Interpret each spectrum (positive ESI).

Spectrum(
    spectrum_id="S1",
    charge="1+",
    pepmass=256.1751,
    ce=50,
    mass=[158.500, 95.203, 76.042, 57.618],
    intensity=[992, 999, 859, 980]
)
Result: Best ion formula, uncertain: C10H26NO6+. Another ion of the same compound would help confirm this. Much of the strong signal is not assigned to this ion. RT 832 s.

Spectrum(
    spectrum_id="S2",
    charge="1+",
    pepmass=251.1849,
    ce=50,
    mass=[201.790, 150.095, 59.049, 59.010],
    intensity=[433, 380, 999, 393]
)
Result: The ion is C12H27O5+. Much of the strong signal is not assigned to this ion. RT 832 s.

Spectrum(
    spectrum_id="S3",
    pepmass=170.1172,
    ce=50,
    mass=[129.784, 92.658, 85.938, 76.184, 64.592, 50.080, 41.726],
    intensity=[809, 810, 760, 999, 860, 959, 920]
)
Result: The ion is C9H16NO2+. A better scan would help confirm this. Much of the strong signal is not assigned to this ion. RT 832 s.

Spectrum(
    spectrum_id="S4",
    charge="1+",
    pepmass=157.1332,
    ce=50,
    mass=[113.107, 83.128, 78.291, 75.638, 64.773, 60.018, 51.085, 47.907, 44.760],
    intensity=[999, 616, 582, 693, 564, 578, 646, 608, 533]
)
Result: Likely formula C8H16N2O ([M+H]+, ion C8H17N2O+). Much of the strong signal is not assigned to this ion. RT 832 s.

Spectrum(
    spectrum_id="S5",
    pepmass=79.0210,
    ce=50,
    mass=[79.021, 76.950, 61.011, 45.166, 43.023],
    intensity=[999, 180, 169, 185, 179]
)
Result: Likely formula C2H6OS ([M+H]+, ion C2H7OS+). RT 832 s.

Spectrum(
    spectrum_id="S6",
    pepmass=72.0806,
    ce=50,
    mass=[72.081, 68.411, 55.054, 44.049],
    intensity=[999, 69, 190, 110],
    assignment=["precursor", "", "C4H7+ loss of NH3", "C2H6N+ loss of C2H4"]
)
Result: Likely formula C4H9N ([M+H]+, ion C4H10N+). (p = 0.88). RT 833 s.
Ranked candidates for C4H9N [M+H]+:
  Pyrrolidine, C1CCNC1 0.18
  butan-1-imine, CCCC=N 0.03
  none of these 0.79

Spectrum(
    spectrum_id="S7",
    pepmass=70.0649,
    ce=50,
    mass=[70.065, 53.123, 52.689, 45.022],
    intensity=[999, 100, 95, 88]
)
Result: The ion is C4H8N+. A better scan would help confirm this. RT 833 s.

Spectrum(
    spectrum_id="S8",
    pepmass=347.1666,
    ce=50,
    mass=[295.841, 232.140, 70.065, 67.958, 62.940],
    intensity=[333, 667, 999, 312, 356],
    assignment=["", "C8H18N5O3+", "C4H8N+", "", ""]
)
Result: Best ion formula, uncertain: C12H23N6O6+. (p = 0.51). RT 833 s.
Ranked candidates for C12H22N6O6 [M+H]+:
  Arg-Asp-Gly, NC(N)=NCCCC(N)C(=O)NC(CC(=O)O)C(=O)NCC(=O)O 0.15
  none of these 0.85

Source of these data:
Species: Homo sapiens (uninfected)
Mass spectrometer: Thermo Orbitrap Exploris 240
Sample metadata: material: red blood cells; time: 12 h; dose: 41 µM; health: uninfected; chromatography: HILIC; Atlantis Premier BEH Z-HILIC (100 x 2.1mm, 1.7um)
Project: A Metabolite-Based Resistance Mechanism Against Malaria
